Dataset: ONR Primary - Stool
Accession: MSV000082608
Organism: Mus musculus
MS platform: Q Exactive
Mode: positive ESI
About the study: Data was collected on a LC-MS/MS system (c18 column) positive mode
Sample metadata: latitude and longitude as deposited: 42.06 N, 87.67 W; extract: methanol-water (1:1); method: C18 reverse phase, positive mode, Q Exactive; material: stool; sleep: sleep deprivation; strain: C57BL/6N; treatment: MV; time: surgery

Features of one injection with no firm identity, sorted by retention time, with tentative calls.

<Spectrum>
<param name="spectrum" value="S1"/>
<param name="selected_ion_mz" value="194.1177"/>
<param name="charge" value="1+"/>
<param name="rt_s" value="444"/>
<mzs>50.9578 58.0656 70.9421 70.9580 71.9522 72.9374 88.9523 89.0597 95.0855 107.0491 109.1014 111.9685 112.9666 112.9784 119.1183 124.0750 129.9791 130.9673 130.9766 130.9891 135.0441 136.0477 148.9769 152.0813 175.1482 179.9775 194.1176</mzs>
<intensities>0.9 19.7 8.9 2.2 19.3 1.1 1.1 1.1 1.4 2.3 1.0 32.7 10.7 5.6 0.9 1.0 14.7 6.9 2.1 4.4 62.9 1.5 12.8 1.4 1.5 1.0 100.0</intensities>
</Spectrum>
Tentatively (4-carboxyphenyl)methyl-trimethylazanium, C[N+](C)(C)Cc1ccc(C(=O)O)cc1 (C11H16NO2, [M]+).

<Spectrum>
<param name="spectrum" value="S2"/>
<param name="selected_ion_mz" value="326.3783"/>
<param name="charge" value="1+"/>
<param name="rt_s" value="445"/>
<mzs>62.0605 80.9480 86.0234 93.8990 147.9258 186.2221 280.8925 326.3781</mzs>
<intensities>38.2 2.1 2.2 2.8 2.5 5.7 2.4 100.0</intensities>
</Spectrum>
Ion formula C22H48N+; adduct and structure open.

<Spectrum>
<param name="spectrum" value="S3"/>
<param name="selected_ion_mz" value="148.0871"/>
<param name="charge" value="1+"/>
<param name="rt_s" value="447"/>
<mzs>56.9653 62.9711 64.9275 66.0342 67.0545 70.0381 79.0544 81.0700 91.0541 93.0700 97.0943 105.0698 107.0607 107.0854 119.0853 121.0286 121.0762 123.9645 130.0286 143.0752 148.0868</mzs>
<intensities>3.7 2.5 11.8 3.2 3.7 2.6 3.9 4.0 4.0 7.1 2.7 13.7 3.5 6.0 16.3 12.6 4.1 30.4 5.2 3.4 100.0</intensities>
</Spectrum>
Best ion formula, uncertain: C8H10N3+.

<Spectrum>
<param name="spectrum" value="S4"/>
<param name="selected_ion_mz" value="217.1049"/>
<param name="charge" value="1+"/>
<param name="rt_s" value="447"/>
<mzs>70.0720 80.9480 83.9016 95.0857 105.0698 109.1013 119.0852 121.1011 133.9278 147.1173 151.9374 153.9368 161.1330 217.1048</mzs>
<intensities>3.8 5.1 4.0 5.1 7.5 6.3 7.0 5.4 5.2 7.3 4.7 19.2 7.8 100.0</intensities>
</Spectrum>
Reads as inorganic or metal-containing ion. This scan alone may not settle the call.

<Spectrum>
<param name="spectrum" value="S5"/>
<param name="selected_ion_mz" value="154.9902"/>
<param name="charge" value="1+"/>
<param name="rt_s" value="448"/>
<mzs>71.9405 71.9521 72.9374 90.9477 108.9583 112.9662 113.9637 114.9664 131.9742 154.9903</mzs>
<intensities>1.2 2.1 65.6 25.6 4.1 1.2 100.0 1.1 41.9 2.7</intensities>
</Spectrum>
Reads as inorganic or metal-containing ion.

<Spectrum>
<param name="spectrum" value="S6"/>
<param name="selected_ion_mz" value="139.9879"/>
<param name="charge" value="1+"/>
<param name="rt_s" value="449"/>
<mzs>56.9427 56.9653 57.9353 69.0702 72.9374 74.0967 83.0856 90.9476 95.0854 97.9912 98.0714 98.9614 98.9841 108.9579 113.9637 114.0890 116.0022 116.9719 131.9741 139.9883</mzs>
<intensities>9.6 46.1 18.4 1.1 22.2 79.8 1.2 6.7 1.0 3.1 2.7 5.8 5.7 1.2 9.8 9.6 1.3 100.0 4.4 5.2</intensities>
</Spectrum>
Reads as inorganic or metal-containing ion.

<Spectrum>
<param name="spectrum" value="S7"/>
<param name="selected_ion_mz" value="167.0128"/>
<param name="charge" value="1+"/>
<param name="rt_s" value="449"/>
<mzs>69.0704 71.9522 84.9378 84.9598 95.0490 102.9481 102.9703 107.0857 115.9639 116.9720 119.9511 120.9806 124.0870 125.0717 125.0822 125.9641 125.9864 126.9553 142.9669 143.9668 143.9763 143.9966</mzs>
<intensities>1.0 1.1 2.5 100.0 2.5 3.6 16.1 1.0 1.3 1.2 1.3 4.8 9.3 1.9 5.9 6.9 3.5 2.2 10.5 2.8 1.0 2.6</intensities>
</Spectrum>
Reads as inorganic or metal-containing ion.

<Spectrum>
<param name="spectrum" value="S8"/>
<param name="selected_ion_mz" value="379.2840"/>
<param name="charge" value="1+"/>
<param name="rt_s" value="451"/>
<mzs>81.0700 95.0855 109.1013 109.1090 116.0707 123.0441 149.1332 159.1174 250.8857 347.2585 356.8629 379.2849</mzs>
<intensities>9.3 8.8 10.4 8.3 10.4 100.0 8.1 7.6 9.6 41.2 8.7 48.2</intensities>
<ion>"C6H9+" "C7H11+" "C8H13+" "" "" "C7H7O2+" "C11H17+" "C12H15+" "" "C22H35O3+ (loss of CH4O)" "" "C23H39O4+ precursor"</ion>
</Spectrum>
Ion C23H39O4+, likely [M+H]+ of C23H38O4; structure open.
